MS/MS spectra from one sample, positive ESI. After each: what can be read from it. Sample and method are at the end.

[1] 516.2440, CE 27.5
[70.066, 15] C4H8N+,
[72.082, 14] C4H10N+,
[83.050, 82] C5H7O+,
[85.029, 17] C4H5O2+,
[146.060, 37] C9H8NO+,
[172.112, 48] C12H14N+,
[200.107, 48] C13H14NO+,
[216.102, 17] C13H14NO2+,
[218.118, 42] C13H16NO2+,
[228.102, 17] C14H14NO2+,
[236.128, 27] C13H18NO3+,
[254.154, 19] C17H20NO+,
[264.119, 15],
[282.149, 30] C18H20NO2+,
[300.159, 30],
[318.170, 38] C18H24NO4+,
[336.181, 49] C18H26NO5+,
[354.191, 100] C18H28NO6+
C24H38NO11+; most likely C24H37NO11 as [M+H]+. No structure assigned. Estimated probability 0.83.

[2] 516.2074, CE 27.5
[69.034, 7] C4H5O+,
[81.034, 7] C5H5O+,
[84.045, 6] C4H6NO+,
[85.029, 7] C4H5O2+,
[91.055, 16] C7H7+,
[105.034, 8] C7H5O+,
[119.049, 24] C8H7O+,
[147.044, 23] C9H7O2+,
[167.070, 11] C9H11O3+,
[175.039, 37] C10H7O3+,
[194.058, 8],
[207.065, 100] C11H11O4+,
[209.081, 6] C11H13O4+,
[250.108, 17] C13H16NO4+,
[351.108, 6] C17H19O8+,
[369.120, 8],
[412.161, 11] C19H26NO9+,
[430.170, 9]
C23H34NO12+; most likely C23H33NO12 as [M+H]+. No structure assigned. Estimated probability 0.84.
Candidates for C23H33NO12 [M+H]+, with the chance of each: COc1cc(C=CC(=O)OCC2OC(OC(C)(C)C(=O)NCCO)C(O)C(O)C2O)cc(OC)c1O (in silico) 0.21; something else 0.79

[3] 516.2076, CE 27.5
[105.034, 36] C7H5O+,
[116.107, 26],
[147.044, 38] C9H7O2+,
[162.091, 34] C10H12NO+,
[163.039, 45] C9H7O3+,
[163.095, 20],
[191.034, 49] C10H7O4+,
[193.050, 65] C10H9O4+,
[205.050, 20] C11H9O4+,
[217.050, 28] C12H9O4+,
[217.085, 21],
[233.045, 91] C12H9O5+,
[235.060, 100] C12H11O5+,
[259.097, 84] C15H15O4+,
[263.055, 36] C13H11O6+,
[277.107, 29] C15H17O5+,
[301.107, 43],
[402.212, 25] C19H32NO8+
Ion formula probably C23H34NO12+. Estimated probability 0.85.

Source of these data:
Species named by the depositors: Citrus trifoliata
Instrument: Q Exactive
Dataset: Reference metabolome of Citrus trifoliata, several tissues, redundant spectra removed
